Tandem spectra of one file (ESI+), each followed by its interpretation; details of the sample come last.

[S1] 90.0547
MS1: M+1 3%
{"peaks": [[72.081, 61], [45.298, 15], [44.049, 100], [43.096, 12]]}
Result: [M+H]+ of C3H7NO2; best candidate, uncertain: Alanine, CC(N)C(=O)O. Retention time: 299 s. CE 50.
Peak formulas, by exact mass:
- 44.049 C2H6N+ (CH2O2 lost)
Ranked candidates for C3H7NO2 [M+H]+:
- Alanine, CC(N)C(=O)O 0.50
- Sarcosine, CNCC(=O)O 0.13
- something else 0.37

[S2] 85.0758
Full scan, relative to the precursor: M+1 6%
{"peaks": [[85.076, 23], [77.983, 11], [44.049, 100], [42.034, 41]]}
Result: Best ion formula, uncertain: C4H9N2+. Retention time: 300 s. CE 50.
Peak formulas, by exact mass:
- 42.034 C2H4N+ (C2H5N lost)
- 44.049 C2H6N+ (C2H3N lost)
- 85.076 C4H9N2+ precursor

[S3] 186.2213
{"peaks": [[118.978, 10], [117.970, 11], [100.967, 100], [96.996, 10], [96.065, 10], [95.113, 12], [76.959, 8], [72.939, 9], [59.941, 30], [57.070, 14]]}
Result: Best ion formula, uncertain: C12H28N+. This scan alone may not settle the call. Much of the strong signal is not assigned to this ion. The spectrum may be mixed. Retention time: 300 s. CE 50.

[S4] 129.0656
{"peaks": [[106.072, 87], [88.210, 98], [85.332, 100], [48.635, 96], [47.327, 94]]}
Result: Best ion formula, uncertain: C5H9N2O2+. Possibly formed in the source. Much of the strong signal is not assigned to this ion. The spectrum may be mixed. Retention time: 298 s. CE 50.

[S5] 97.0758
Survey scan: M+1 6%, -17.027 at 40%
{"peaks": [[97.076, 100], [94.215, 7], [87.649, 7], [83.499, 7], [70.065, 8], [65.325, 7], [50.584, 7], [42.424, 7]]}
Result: Best ion formula, uncertain: C5H9N2+. This scan alone may not settle the call. Retention time: 300 s. CE 50.

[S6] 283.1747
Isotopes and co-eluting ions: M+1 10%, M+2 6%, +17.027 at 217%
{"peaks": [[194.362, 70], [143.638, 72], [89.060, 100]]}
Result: Best ion formula, uncertain: C12H27O7+. This scan alone may not settle the call. Much of the strong signal is not assigned to this ion. Retention time: 300 s. CE 50.

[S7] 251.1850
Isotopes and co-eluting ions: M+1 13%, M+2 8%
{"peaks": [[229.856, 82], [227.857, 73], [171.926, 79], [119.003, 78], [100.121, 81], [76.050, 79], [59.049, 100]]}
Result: Best ion formula, uncertain: C12H27O5+. This scan alone may not settle the call. Much of the strong signal is not assigned to this ion. Retention time: 297 s. CE 50.

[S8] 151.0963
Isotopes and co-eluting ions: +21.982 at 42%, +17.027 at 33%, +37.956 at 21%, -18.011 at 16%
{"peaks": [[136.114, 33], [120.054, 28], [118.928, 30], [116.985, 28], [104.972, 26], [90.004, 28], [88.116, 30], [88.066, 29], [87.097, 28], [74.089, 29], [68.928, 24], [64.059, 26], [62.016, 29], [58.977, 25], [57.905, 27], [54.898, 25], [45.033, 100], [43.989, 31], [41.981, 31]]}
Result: Best ion formula, uncertain: C6H15O4+. Much of the strong signal is not assigned to this ion. Retention time: 299 s. CE 50.

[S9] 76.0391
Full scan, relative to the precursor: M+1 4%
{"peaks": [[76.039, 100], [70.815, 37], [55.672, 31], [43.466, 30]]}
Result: Composition C2H6NO2+; not identified further. This scan alone may not settle the call. Retention time: 300 s. CE 50.

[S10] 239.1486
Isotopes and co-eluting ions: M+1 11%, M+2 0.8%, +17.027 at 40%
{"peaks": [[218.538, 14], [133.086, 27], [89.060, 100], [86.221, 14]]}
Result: [M+H]+ of C10H22O6; best candidate, uncertain: pentaethylene glycol, OCCOCCOCCOCCOCCO. This scan alone may not settle the call. Retention time: 299 s. CE 50.
Peak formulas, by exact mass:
- 89.060 C4H9O2+ (C6H14O4 lost)
- 133.086 C6H13O3+ (C4H10O3 lost)
Ranked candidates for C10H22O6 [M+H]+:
- pentaethylene glycol, OCCOCCOCCOCCOCCO 0.61
- something else 0.39

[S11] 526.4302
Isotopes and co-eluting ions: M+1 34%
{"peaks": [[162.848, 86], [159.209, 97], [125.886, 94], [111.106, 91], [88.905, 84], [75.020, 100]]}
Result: Best ion formula, uncertain: C27H60NO8+. This scan alone may not settle the call. Much of the strong signal is not assigned to this ion. Retention time: 298 s. CE 50.

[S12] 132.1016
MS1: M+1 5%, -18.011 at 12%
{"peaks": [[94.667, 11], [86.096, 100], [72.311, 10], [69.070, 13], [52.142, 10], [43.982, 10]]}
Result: C6H14NO2+; most likely C6H13NO2 as [M+H]+. No structure assigned. Retention time: 298 s. CE 50.
Peak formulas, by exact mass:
- 69.070 C5H9+ (CH5NO2 lost)
- 86.096 C5H12N+ (CH2O2 lost)
Ranked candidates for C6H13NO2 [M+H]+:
- Isoleucine, CCC(C)C(N)C(=O)O 0.32
- Leucine, CC(C)CC(N)C(=O)O 0.14
- Norleucine, CCCCC(N)C(=O)O 0.03
- something else 0.51

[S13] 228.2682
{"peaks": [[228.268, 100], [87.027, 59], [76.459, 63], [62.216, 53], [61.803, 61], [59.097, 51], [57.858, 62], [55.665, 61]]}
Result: Best ion formula, uncertain: C15H34N+. This scan alone may not settle the call. Much of the strong signal is not assigned to this ion. The spectrum may be mixed. Retention time: 298 s. CE 50.

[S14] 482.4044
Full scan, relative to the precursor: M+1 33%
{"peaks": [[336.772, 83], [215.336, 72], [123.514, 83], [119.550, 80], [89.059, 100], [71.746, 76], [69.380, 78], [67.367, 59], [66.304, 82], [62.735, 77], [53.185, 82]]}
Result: Best ion formula, uncertain: C25H56NO7+. This scan alone may not settle the call. Much of the strong signal is not assigned to this ion. Retention time: 300 s. CE 50.

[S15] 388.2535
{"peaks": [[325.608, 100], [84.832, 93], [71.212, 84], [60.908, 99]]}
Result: Best ion formula, uncertain: C16H38NO9+. This scan alone may not settle the call. Much of the strong signal is not assigned to this ion. The spectrum may be mixed. Retention time: 300 s. CE 50.

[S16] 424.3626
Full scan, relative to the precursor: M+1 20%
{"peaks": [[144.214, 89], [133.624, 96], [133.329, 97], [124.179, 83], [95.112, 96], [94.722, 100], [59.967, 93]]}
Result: Best ion formula, uncertain: C22H50NO6+. This scan alone may not settle the call. Much of the strong signal is not assigned to this ion. Retention time: 299 s. CE 50.

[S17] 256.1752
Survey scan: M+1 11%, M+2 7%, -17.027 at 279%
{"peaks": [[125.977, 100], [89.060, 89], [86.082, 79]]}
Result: Composition C10H26NO6+; not identified further. This ion alone may not settle the call. Retention time: 301 s. CE 50.

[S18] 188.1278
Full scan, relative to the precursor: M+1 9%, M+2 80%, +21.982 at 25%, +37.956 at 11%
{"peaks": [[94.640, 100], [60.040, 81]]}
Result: Best ion formula, uncertain: C9H18NO3+. This scan alone may not settle the call. Much of the strong signal is not assigned to this ion. Retention time: 299 s. CE 50.

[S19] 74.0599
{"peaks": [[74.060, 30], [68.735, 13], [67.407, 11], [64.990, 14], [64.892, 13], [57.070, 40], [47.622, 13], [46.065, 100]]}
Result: C3H8NO+; most likely C3H7NO as [M+H]+. No structure assigned. The spectrum may be mixed. Retention time: 298 s. CE 50.

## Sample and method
Acquired on: Thermo Orbitrap Exploris 240
Run type: blank
Data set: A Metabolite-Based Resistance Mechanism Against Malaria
